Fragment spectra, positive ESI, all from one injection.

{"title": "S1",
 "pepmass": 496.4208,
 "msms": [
  {"x": 85.0996, "h": 13},
  {"x": 89.0582, "h": 30},
  {"x": 133.0863, "h": 44},
  {"x": 177.1136, "h": 15},
  {"x": 283.1754, "h": 11, "ann": "C12H27O7+"},
  {"x": 309.2784, "h": 10},
  {"x": 479.3939, "h": 100, "ann": "C26H55O7+ loss of NH3"},
  {"x": 480.3962, "h": 27},
  {"x": 494.2961, "h": 15},
  {"x": 496.4191, "h": 26, "ann": "C26H58NO7+ precursor"}
]}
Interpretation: Best ion formula, uncertain: C26H58NO7+. A better scan would help confirm this. Estimated probability 0.73. Retention 429 s.
Ranked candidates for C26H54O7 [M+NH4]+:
  3,6,9,12,15,18-Hexaoxadotriacontan-1-ol, CCCCCCCCCCCCCCOCCOCCOCCOCCOCCOCCO, p=0.24
  other, p=0.76

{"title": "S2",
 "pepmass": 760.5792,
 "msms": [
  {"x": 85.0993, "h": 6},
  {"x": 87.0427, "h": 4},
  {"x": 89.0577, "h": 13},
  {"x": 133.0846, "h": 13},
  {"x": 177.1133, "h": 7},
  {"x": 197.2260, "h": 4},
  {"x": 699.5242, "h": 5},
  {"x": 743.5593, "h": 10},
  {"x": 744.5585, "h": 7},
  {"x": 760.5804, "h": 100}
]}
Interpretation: Best ion formula, uncertain: C38H82NO13+. A better scan would help confirm this. Retention 421 s.

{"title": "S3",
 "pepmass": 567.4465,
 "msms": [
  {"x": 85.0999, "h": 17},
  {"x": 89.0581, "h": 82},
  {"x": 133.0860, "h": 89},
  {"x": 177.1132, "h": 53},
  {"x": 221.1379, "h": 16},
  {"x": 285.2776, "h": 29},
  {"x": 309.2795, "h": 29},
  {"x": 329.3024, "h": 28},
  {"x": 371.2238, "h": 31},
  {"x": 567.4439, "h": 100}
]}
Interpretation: Best ion formula, uncertain: C30H63O9+. A better scan would help confirm this. Retention 425 s.

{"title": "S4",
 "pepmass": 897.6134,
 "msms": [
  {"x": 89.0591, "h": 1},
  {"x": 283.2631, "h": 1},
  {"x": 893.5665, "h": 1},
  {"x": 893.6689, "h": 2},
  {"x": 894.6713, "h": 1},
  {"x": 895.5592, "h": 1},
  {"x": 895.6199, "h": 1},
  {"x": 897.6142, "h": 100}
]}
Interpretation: Best ion formula, uncertain: C44H90NaO16+. Another ion of the same compound would help confirm this. Retention 417 s.

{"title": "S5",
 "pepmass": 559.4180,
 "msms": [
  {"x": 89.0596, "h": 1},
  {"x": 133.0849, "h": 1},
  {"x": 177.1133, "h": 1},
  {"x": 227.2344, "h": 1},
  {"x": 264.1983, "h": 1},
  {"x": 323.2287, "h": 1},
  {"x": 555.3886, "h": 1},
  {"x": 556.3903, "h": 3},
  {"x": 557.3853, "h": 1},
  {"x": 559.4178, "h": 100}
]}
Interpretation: Best ion formula, uncertain: C29H60NaO8+. A better scan would help confirm this. Retention 433 s.

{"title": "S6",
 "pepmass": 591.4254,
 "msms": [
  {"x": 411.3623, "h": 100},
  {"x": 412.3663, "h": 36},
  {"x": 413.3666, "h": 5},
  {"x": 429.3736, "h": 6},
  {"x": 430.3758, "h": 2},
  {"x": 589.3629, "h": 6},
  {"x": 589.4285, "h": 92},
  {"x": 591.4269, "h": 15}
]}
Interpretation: C35H59O7+; most likely C35H58O7 as [M+H]+. No structure assigned. Retention 423 s.

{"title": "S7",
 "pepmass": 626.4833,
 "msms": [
  {"x": 133.0843, "h": 6},
  {"x": 177.1121, "h": 5, "ann": "C8H17O4+"},
  {"x": 283.2633, "h": 100, "ann": "C18H35O2+"},
  {"x": 284.2685, "h": 16},
  {"x": 565.4289, "h": 6, "ann": "C30H61O9+ loss of C2H7NO"},
  {"x": 609.4561, "h": 14, "ann": "C32H65O10+ loss of NH3"},
  {"x": 610.4627, "h": 4},
  {"x": 623.0311, "h": 46},
  {"x": 624.0314, "h": 16},
  {"x": 626.4825, "h": 29, "ann": "C32H68NO10+ precursor"}
]}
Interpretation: Tentatively CCCCCCCCCCCCCCCC(=O)OCCOCCOCCOCCOCCOCCOCCOCCO or a related isomer (C32H64O10, [M+NH4]+). Class: Fatty Acyls. Estimated probability 0.69. Retention 443 s.
Ranked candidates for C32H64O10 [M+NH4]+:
  CCCCCCCCCCCCCCCC(=O)OCCOCCOCCOCCOCCOCCOCCOCCO, p=0.69
  other, p=0.31

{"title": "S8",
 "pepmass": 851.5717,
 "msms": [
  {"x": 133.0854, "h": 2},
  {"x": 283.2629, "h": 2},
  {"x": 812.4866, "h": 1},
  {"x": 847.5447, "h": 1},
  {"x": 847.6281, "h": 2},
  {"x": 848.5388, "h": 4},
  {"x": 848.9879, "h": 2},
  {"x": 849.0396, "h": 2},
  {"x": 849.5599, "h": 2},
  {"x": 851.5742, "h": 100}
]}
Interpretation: Best ion formula, uncertain: C42H84NaO15+. Another ion of the same compound would help confirm this. Retention 437 s.

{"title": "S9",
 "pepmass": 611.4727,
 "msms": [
  {"x": 85.0986, "h": 15},
  {"x": 89.0583, "h": 73},
  {"x": 133.0851, "h": 88, "ann": "C6H13O3+"},
  {"x": 177.1129, "h": 59, "ann": "C8H17O4+"},
  {"x": 221.1400, "h": 16},
  {"x": 285.2807, "h": 27},
  {"x": 309.2772, "h": 21, "ann": "C20H37O2+"},
  {"x": 329.3082, "h": 20},
  {"x": 415.2517, "h": 21, "ann": "C18H39O10+"},
  {"x": 611.4728, "h": 100, "ann": "C32H67O10+ precursor"}
]}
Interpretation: C32H67O10+; most likely C32H66O10 as [M+H]+. No structure assigned. A better scan would help confirm this. Estimated probability 0.77. Retention 424 s.
Ranked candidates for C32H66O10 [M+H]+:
  CCCCCCCCCCCCCCOCCOCCOCCOCCOCCOCCOCCOCCOCCO, p=0.31
  CC(C)(C)OCCCCCCCCCCCCOCCOCCOCCOCCOCCOCCOCCOCCO, p=0.05
  CCCCCCCCCCCCOCCCCOCCOCCOCCOCCOCCOCCOCCOCCO, p=0.03
  other, p=0.61

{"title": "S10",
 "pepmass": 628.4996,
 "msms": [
  {"x": 89.0592, "h": 35, "ann": "C4H9O2+"},
  {"x": 133.0854, "h": 24, "ann": "C6H13O3+"},
  {"x": 177.1122, "h": 14, "ann": "C8H17O4+"},
  {"x": 285.2791, "h": 8, "ann": "C18H37O2+"},
  {"x": 309.2798, "h": 8, "ann": "C20H37O2+"},
  {"x": 567.4487, "h": 6, "ann": "C30H63O9+ loss of C2H7NO"},
  {"x": 611.4702, "h": 34, "ann": "C32H67O10+ loss of NH3"},
  {"x": 612.4723, "h": 8},
  {"x": 625.3779, "h": 9},
  {"x": 628.4989, "h": 100, "ann": "C32H70NO10+ precursor"}
]}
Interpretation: C32H70NO10+; most likely C32H66O10 as [M+NH4]+. No structure assigned. Class: Organooxygen compounds. Estimated probability 0.89. Retention 425 s.
Ranked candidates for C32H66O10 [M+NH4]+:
  CCCCCCCCCCCCCCOCCOCCOCCOCCOCCOCCOCCOCCOCCO, p=0.38
  other, p=0.62

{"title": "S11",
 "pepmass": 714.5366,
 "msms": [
  {"x": 89.0581, "h": 6},
  {"x": 133.0863, "h": 6, "ann": "C6H13O3+"},
  {"x": 177.1106, "h": 3},
  {"x": 283.2639, "h": 100, "ann": "C18H35O2+"},
  {"x": 284.2680, "h": 19},
  {"x": 285.2698, "h": 3},
  {"x": 463.2498, "h": 4},
  {"x": 697.5175, "h": 4},
  {"x": 698.5129, "h": 3},
  {"x": 714.5369, "h": 37, "ann": "C36H76NO12+ precursor"}
]}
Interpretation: Best ion formula, uncertain: C36H76NO12+. Another ion of the same compound would help confirm this. Estimated probability 0.81. Retention 440 s.

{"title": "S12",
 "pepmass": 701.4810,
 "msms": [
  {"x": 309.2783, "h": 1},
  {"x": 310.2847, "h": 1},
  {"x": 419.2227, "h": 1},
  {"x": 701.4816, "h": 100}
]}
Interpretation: [M+Na]+ of C36H70O11; probably CCCCCCCCC=CCCCCCCCC(=O)OCCOCCOCCOCCOCCOCCOCCOCCOCCO or a near isomer. Retention 448 s.

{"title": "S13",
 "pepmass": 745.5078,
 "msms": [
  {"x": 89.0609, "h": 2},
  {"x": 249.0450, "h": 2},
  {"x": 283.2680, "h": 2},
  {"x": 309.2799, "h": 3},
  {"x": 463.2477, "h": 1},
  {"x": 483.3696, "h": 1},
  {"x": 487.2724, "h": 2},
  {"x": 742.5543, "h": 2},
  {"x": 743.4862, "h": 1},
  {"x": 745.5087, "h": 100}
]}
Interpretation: Best ion formula, uncertain: C38H74NaO12+. Retention 448 s.

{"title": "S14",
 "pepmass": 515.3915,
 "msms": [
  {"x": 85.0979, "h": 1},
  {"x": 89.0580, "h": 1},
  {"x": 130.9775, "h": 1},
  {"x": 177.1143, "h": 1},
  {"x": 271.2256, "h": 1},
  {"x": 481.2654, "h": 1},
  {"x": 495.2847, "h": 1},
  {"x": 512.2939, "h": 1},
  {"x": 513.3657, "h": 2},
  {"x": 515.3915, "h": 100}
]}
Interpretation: Best ion formula, uncertain: C27H56NaO7+. A better scan would help confirm this. Retention 436 s.

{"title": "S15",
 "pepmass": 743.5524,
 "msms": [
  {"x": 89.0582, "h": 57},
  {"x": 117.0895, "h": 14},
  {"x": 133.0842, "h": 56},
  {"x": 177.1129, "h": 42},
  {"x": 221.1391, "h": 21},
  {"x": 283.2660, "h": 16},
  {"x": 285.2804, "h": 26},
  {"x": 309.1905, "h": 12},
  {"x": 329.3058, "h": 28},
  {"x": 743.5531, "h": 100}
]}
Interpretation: Best ion formula, uncertain: C38H79O13+. A better scan would help confirm this. Retention 421 s.

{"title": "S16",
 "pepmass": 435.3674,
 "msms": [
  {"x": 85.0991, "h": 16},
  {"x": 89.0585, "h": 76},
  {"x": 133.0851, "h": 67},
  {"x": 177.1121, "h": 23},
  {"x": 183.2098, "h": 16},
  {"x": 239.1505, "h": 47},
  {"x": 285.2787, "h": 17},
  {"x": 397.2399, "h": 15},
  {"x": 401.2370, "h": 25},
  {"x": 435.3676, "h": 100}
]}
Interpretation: C24H51O6+; most likely C24H50O6 as [M+H]+. No structure assigned. Retention 430 s.

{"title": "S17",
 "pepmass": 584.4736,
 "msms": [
  {"x": 85.0996, "h": 6},
  {"x": 89.0586, "h": 21},
  {"x": 133.0856, "h": 24, "ann": "C6H13O3+"},
  {"x": 177.1133, "h": 11},
  {"x": 285.2811, "h": 7},
  {"x": 309.2792, "h": 8, "ann": "C20H37O2+"},
  {"x": 567.4470, "h": 47, "ann": "C30H63O9+ loss of NH3"},
  {"x": 568.4503, "h": 17},
  {"x": 581.3429, "h": 6},
  {"x": 584.4717, "h": 100, "ann": "C30H66NO9+ precursor"}
]}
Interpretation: Tentatively CCCCCCCCCCCCCCOCCOCCOCCOCCOCCOCCOCCOCCO or a related isomer (C30H62O9, [M+NH4]+). A better scan would help confirm this. Estimated probability 0.65. Retention 426 s.
Ranked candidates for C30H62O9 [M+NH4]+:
  CCCCCCCCCCCCCCOCCOCCOCCOCCOCCOCCOCCOCCO, p=0.65
  other, p=0.35

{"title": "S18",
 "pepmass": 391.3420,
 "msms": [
  {"x": 85.0986, "h": 20},
  {"x": 89.0586, "h": 72},
  {"x": 97.0988, "h": 9},
  {"x": 107.0703, "h": 9, "ann": "C4H11O3+"},
  {"x": 113.1314, "h": 12, "ann": "C8H17+"},
  {"x": 133.0862, "h": 68},
  {"x": 177.1127, "h": 16},
  {"x": 195.1226, "h": 80, "ann": "C8H19O5+"},
  {"x": 285.2777, "h": 9, "ann": "C18H37O2+"},
  {"x": 391.3410, "h": 100, "ann": "C22H47O5+ precursor"}
]}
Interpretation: C22H47O5+; most likely C22H46O5 as [M+H]+. No structure assigned. A better scan would help confirm this. Estimated probability 0.77. Retention 430 s.
Ranked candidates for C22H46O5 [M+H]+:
  2-[2-[2-(2-tetradecoxyethoxy)ethoxy]ethoxy]ethanol, CCCCCCCCCCCCCCOCCOCCOCCOCCO, p=0.27
  2-[2-[2-(2-tetradecan-6-yloxyethoxy)ethoxy]ethoxy]ethanol, CCCCCCCCC(CCCCC)OCCOCCOCCOCCO, p=0.05
  1-[2-[2-[2-(2-hexoxyethoxy)ethoxy]ethoxy]ethoxy]octane, CCCCCCCCOCCOCCOCCOCCOCCCCCC, p=0.05
  1-[2-[2-[2-(2-heptoxyethoxy)ethoxy]ethoxy]ethoxy]heptane, CCCCCCCOCCOCCOCCOCCOCCCCCCC, p=0.04
  2-[2-[2-(2-tetradecan-4-yloxyethoxy)ethoxy]ethoxy]ethanol, CCCCCCCCCCC(CCC)OCCOCCOCCOCCO, p=0.03
  other, p=0.56

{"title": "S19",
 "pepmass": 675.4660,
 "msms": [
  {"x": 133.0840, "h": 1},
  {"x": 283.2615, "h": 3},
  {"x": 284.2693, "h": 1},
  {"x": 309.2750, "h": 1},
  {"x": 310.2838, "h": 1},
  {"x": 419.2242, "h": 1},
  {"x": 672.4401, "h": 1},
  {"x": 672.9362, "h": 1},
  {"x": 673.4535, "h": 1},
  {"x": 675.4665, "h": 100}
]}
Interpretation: Best ion formula, uncertain: C34H68NaO11+. A better scan would help confirm this. Retention 440 s.

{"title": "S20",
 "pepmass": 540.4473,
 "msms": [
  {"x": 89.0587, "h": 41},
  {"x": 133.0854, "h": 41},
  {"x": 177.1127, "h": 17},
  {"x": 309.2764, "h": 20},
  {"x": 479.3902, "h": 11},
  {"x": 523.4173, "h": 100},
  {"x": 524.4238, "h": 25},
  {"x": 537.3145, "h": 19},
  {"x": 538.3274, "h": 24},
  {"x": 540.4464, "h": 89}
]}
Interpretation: Best ion formula, uncertain: C28H62NO8+. A better scan would help confirm this. Retention 428 s.

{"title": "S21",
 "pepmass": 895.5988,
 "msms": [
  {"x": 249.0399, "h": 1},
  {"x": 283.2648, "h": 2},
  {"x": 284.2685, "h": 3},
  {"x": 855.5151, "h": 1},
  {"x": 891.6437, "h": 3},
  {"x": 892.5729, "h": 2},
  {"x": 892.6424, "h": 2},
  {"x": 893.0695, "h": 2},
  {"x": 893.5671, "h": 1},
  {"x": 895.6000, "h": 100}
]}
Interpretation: Best ion formula, uncertain: C44H88NaO16+. Another ion of the same compound would help confirm this. Retention 435 s.

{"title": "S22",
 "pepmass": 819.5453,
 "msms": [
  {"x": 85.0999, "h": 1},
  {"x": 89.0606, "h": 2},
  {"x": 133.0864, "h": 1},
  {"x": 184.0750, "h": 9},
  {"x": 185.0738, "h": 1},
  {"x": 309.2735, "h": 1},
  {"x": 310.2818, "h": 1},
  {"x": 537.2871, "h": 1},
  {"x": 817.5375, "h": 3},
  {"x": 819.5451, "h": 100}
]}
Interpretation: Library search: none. No confident formula. By mass alone: 133.0864 C6H13O3+. Retention 431 s.

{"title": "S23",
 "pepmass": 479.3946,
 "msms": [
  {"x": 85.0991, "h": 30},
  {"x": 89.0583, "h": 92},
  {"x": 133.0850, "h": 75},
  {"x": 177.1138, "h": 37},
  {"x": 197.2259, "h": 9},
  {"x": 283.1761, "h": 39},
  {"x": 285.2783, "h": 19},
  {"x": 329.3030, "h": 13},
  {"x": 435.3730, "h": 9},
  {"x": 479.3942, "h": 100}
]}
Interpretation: Best ion formula, uncertain: C26H55O7+. A better scan would help confirm this. Retention 428 s.

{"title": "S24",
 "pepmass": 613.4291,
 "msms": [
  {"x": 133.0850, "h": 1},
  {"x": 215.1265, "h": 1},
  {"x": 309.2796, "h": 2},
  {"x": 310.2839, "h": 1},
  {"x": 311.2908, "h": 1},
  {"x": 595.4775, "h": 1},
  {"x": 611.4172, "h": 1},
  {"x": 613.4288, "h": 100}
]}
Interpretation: The ion is C32H62NaO9+. A better scan would help confirm this. Retention 449 s.

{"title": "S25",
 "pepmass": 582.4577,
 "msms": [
  {"x": 89.0583, "h": 3},
  {"x": 133.0856, "h": 4, "ann": "C6H13O3+"},
  {"x": 283.2636, "h": 100, "ann": "C18H35O2+"},
  {"x": 284.2676, "h": 22},
  {"x": 285.2724, "h": 2},
  {"x": 331.1748, "h": 3},
  {"x": 565.4325, "h": 13, "ann": "C30H61O9+ loss of NH3"},
  {"x": 566.4348, "h": 4},
  {"x": 582.4572, "h": 23, "ann": "C30H64NO9+ precursor"}
]}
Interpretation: [M+NH4]+ of C30H60O9; probably CCCCCCCCCCCCCCCC(=O)OCCOCCOCCOCCOCCOCCOCCO or a near isomer. Class: Fatty Acyls. Estimated probability 0.75. Retention 444 s.
Ranked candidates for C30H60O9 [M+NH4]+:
  CCCCCCCCCCCCCCCC(=O)OCCOCCOCCOCCOCCOCCOCCO, p=0.75
  other, p=0.25

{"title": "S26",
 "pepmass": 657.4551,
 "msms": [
  {"x": 309.2779, "h": 1, "ann": "C20H37O2+"},
  {"x": 310.2818, "h": 1},
  {"x": 375.1992, "h": 1, "ann": "C16H32NaO8+"},
  {"x": 654.3613, "h": 1},
  {"x": 657.4547, "h": 100, "ann": "C34H66NaO10+ precursor"}
]}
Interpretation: Tentatively CCCCCCCCC=CCCCCCCCC(=O)OCCOCCOCCOCCOCCOCCOCCOCCO or a related isomer (C34H66O10, [M+Na]+). A better scan would help confirm this. Estimated probability 0.64. Retention 448 s.
Ranked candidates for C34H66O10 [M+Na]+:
  CCCCCCCCC=CCCCCCCCC(=O)OCCOCCOCCOCCOCCOCCOCCOCCO, p=0.64
  other, p=0.36

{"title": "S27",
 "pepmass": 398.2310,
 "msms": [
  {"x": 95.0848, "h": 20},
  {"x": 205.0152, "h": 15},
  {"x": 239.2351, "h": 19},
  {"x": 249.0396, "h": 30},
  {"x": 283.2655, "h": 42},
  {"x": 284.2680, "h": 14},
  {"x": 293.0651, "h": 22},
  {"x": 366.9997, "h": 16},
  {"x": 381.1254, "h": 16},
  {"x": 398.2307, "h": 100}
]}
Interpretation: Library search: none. No confident formula. By mass alone: 95.0848 C7H11+. Retention 439 s.

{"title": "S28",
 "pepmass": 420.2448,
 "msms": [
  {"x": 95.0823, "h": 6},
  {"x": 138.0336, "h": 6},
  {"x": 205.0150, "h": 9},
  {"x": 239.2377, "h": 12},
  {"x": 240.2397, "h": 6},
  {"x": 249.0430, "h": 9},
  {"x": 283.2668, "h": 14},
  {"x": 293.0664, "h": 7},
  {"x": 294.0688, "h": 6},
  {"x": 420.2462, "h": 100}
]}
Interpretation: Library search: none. No confident formula. Retention 437 s.

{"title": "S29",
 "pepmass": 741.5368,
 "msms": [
  {"x": 133.0868, "h": 9, "ann": "C6H13O3+"},
  {"x": 177.1125, "h": 5, "ann": "C8H17O4+"},
  {"x": 283.2636, "h": 100, "ann": "C18H35O2+"},
  {"x": 284.2678, "h": 18},
  {"x": 483.3673, "h": 4},
  {"x": 737.5248, "h": 4},
  {"x": 738.4737, "h": 12},
  {"x": 738.9780, "h": 9},
  {"x": 739.4779, "h": 5},
  {"x": 741.5341, "h": 15, "ann": "C38H77O13+ precursor"}
]}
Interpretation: Tentatively CCCCCCCCCCCCCCCC(=O)OCCOCCOCCOCCOCCOCCOCCOCCOCCOCCOCCO or a related isomer (C38H76O13, [M+H]+). A better scan would help confirm this. Estimated probability 0.69. Retention 439 s.
Ranked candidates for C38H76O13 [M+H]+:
  CCCCCCCCCCCCCCCC(=O)OCCOCCOCCOCCOCCOCCOCCOCCOCCOCCOCCO, p=0.69
  other, p=0.31

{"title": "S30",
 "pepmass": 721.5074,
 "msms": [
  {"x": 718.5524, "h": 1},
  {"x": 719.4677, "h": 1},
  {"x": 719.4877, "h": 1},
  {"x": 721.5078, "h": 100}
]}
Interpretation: Best ion formula, uncertain: C36H74NaO12+. Another ion of the same compound would help confirm this. Retention 413 s.

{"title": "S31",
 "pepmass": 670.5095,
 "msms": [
  {"x": 89.0567, "h": 6},
  {"x": 133.0852, "h": 5, "ann": "C6H13O3+"},
  {"x": 177.1122, "h": 4, "ann": "C8H17O4+"},
  {"x": 283.2632, "h": 100, "ann": "C18H35O2+"},
  {"x": 284.2675, "h": 18},
  {"x": 419.2265, "h": 4},
  {"x": 653.4822, "h": 10, "ann": "C34H69O11+ loss of NH3"},
  {"x": 654.4890, "h": 4},
  {"x": 667.4317, "h": 3},
  {"x": 670.5115, "h": 44, "ann": "C34H72NO11+ precursor"}
]}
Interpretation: Best ion formula, uncertain: C34H72NO11+. Another ion of the same compound would help confirm this. Estimated probability 0.68. Retention 442 s.

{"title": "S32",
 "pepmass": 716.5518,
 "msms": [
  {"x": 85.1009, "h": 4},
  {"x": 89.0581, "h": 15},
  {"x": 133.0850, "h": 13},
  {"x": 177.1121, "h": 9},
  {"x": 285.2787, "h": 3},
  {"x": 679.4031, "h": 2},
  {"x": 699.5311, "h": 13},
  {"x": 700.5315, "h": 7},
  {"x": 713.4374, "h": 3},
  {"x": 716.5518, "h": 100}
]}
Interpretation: Best ion formula, uncertain: C36H78NO12+. A better scan would help confirm this. Retention 422 s.

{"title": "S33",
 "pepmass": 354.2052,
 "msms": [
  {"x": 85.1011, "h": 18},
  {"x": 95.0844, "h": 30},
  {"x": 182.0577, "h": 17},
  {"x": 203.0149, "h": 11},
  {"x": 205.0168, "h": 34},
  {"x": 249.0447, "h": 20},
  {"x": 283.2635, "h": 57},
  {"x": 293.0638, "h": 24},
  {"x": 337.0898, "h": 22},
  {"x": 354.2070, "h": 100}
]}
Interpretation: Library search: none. No confident formula. By mass alone: 85.1011 C6H13+. Retention 442 s.

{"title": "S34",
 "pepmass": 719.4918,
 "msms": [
  {"x": 283.2632, "h": 2, "ann": "C18H35O2+"},
  {"x": 284.2667, "h": 1},
  {"x": 309.2772, "h": 1},
  {"x": 463.2490, "h": 1, "ann": "C20H40NaO10+"},
  {"x": 717.4584, "h": 1},
  {"x": 717.4917, "h": 1},
  {"x": 719.4926, "h": 100, "ann": "C36H72NaO12+ precursor"}
]}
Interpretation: C36H72NaO12+; most likely C36H72O12 as [M+Na]+. No structure assigned. A better scan would help confirm this. Estimated probability 0.73. Retention 439 s.
Ranked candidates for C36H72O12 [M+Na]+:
  CCCCCCCCCCCCCCCC(=O)OCCOCCOCCOCCOCCOCCOCCOCCOCCOCCO, p=0.38
  other, p=0.62
